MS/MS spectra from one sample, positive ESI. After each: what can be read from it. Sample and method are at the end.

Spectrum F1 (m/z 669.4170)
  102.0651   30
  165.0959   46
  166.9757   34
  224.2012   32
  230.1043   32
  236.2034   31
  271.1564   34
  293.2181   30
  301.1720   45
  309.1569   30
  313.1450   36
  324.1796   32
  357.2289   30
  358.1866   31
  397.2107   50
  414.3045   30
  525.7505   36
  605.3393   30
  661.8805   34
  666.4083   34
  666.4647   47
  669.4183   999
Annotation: Ion formula probably C34H62NaO11+. This ion alone may not settle the call. Observed at 5.3 min.

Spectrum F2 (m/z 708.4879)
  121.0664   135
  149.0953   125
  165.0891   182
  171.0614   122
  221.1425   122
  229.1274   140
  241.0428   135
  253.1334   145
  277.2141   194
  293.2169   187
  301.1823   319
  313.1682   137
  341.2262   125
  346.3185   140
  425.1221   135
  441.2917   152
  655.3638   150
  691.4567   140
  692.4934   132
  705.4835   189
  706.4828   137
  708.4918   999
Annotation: Precursor loses NH3 to 691.4567. Ion formula probably C36H70NO12+. The call may need more than this one scan. Estimated probability 0.57. Observed at 5.4 min.

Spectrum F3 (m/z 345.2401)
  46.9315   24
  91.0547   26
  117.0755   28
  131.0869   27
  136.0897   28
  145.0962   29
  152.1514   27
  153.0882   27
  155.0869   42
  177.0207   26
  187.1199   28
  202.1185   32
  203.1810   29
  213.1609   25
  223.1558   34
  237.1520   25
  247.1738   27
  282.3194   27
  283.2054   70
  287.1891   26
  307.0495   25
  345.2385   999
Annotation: Ion formula probably C22H33O3+. A better scan would help confirm this. Observed at 7.9 min.

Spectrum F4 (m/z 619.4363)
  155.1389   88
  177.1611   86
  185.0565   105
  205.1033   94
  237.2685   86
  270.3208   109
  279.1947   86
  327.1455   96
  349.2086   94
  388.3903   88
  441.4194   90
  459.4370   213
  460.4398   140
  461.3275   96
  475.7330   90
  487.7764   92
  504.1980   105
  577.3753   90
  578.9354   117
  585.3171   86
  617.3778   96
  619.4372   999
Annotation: Ion formula probably C31H64NaO10+. This ion alone may not settle the call. Observed at 6.6 min.

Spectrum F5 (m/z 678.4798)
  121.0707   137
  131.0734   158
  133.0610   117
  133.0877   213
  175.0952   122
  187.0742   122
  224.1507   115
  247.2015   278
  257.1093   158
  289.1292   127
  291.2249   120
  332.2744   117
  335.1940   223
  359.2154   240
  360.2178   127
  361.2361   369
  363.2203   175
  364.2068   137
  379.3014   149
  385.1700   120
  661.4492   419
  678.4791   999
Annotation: Precursor loses NH3 to 661.4492. Ion formula probably C35H68NO11+. A better scan would help confirm this. Estimated probability 0.73. Observed at 6.2 min.

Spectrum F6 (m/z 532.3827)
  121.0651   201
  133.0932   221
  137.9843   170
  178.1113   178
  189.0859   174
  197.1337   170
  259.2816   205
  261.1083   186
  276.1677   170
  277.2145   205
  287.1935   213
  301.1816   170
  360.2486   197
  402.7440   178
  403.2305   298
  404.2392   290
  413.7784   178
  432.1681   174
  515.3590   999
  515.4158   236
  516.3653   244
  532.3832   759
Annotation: Precursor loses NH3 to 515.3590. Ion formula C28H54NO8+; adduct and structure open. A better scan would help confirm this. Observed at 5.4 min.

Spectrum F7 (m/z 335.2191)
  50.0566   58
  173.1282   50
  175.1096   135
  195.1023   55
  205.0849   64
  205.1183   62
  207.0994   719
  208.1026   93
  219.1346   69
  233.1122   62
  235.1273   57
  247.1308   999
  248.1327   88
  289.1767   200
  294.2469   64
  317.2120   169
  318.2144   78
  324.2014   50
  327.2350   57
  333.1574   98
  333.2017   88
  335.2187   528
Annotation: Precursor loses C2H6O to 289.1767. Likely formula C18H32O4 ([M+Na]+, ion C18H32NaO4+). A better scan would help confirm this. Estimated probability 0.88. Observed at 5.7 min.

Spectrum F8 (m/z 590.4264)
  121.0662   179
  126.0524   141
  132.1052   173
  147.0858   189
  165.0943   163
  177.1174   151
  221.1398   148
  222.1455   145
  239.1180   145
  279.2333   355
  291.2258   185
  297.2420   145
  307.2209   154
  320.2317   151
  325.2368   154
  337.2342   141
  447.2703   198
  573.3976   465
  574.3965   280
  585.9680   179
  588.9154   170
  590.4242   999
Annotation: Precursor loses NH3 to 573.3976. Ion formula probably C31H60NO9+. A better scan would help confirm this. Observed at 6.3 min.

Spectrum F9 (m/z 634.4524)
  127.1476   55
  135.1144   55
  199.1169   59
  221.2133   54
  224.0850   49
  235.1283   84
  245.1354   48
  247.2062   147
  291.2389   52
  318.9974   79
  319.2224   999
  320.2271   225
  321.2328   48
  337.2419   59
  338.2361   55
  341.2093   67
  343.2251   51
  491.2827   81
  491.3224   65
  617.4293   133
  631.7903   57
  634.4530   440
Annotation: Precursor loses NH3 to 617.4293. Ion formula probably C33H64NO10+. A better scan would help confirm this. Much of the strong signal is not assigned to this ion. Observed at 6.2 min.

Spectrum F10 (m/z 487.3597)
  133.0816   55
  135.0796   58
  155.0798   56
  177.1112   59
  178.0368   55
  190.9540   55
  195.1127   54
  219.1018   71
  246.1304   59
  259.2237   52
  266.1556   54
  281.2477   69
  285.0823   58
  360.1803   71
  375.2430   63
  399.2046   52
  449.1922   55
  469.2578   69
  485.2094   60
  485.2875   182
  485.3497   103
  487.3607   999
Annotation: Ion formula C25H52NaO7+; adduct and structure open. This ion alone may not settle the call. Observed at 6.8 min.

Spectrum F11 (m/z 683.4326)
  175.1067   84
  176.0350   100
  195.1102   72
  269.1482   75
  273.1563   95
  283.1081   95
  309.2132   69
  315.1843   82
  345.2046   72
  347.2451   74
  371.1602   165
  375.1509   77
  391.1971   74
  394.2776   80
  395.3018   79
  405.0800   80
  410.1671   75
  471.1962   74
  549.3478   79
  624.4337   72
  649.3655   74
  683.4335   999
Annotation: Ion formula probably C35H64NaO11+. This ion alone may not settle the call. Observed at 6.1 min.

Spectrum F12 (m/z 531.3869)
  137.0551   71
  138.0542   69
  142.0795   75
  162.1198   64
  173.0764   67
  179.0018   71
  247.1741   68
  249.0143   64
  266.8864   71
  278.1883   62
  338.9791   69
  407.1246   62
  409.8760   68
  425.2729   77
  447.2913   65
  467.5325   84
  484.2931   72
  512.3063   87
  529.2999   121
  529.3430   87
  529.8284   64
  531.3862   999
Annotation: Ion formula probably C27H56NaO8+. This ion alone may not settle the call. Observed at 6.6 min.

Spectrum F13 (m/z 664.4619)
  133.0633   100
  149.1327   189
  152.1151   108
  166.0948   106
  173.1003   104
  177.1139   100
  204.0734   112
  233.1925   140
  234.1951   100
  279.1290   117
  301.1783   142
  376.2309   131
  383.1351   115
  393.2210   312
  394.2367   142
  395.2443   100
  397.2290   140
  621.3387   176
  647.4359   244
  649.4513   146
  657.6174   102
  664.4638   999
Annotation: Precursor loses NH3 to 647.4359. Ion formula probably C34H66NO11+. This ion alone may not settle the call. Observed at 5.4 min.

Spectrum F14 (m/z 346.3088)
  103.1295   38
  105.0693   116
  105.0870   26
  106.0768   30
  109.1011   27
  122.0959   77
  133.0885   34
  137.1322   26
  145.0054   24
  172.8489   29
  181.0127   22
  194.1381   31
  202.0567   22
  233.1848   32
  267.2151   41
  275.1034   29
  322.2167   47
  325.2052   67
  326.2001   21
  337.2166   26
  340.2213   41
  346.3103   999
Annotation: Ion formula probably C23H40NO+. A better scan would help confirm this. Observed at 8.9 min.

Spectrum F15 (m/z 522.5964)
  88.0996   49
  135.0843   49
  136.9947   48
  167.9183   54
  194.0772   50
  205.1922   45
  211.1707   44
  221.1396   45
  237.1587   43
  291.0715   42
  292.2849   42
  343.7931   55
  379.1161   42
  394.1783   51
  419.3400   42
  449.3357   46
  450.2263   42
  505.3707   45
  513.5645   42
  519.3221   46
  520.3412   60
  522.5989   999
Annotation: Ion formula probably C36H76N+. A better scan would help confirm this. Observed at 8.8 min.

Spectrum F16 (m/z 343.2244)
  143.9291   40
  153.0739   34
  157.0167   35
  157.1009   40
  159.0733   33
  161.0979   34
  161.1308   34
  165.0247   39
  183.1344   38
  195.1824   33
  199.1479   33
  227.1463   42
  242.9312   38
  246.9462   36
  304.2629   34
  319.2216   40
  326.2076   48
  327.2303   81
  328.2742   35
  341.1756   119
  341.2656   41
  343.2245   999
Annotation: Ion formula probably C22H31O3+. A better scan would help confirm this. Observed at 7.4 min.

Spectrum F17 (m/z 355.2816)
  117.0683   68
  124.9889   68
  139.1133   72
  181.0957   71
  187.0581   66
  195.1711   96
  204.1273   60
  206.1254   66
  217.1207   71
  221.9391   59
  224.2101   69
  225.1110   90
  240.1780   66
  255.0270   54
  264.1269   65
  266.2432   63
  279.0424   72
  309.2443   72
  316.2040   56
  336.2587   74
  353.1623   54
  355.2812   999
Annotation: Ion formula probably C19H40NaO4+. This ion alone may not settle the call. Observed at 6.8 min.

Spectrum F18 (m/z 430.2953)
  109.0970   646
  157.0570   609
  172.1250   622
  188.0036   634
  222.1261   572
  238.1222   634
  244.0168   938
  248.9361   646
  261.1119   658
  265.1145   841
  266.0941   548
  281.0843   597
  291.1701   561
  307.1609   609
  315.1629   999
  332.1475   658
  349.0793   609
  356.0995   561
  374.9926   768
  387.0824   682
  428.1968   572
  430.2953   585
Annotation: Ion formula probably C26H40NO4+. A better scan would help confirm this. Much of the strong signal is not assigned to this ion. Observed at 2.9 min.

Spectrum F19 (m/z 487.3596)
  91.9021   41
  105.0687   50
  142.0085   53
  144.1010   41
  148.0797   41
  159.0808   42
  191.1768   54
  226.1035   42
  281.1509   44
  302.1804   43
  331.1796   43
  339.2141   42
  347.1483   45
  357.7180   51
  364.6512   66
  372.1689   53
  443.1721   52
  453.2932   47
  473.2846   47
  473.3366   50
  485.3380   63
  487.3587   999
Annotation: Ion formula probably C25H52NaO7+. This ion alone may not settle the call. Observed at 6.8 min.

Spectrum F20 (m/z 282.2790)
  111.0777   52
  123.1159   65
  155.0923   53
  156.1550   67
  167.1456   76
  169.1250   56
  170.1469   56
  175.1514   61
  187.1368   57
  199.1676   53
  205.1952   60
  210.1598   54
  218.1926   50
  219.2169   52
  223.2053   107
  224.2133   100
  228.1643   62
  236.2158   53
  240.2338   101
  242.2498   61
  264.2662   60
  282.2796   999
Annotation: Precursor loses H2O to 264.2662, C3H9N to 223.2053. Fragment formulas: 240.2338 C15H30NO+, 223.2053 C15H27O+. Ion formula probably C18H36NO+. Observed at 7.4 min.

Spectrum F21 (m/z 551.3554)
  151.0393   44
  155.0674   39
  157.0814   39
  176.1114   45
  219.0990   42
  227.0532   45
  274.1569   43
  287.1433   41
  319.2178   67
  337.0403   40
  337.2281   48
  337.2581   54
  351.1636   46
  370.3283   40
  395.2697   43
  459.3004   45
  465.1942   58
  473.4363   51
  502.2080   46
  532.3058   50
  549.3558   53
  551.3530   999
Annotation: Ion formula probably C29H52NaO8+. This ion alone may not settle the call. Observed at 6.2 min.

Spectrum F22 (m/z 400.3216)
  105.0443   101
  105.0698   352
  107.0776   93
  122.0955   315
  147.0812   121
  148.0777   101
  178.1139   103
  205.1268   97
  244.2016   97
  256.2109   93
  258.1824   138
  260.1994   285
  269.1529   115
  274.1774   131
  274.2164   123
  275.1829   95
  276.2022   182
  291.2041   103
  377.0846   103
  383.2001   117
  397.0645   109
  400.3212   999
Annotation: Ion formula probably C26H42NO2+. This ion alone may not settle the call. Observed at 7.4 min.

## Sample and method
Source: Cyanobacteria
MS platform: maXis
Preparation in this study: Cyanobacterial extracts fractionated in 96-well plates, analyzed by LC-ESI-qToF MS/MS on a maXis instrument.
Method: LC-ESI-qToF MS/MS, maXis
Dataset: Cyanobacteria
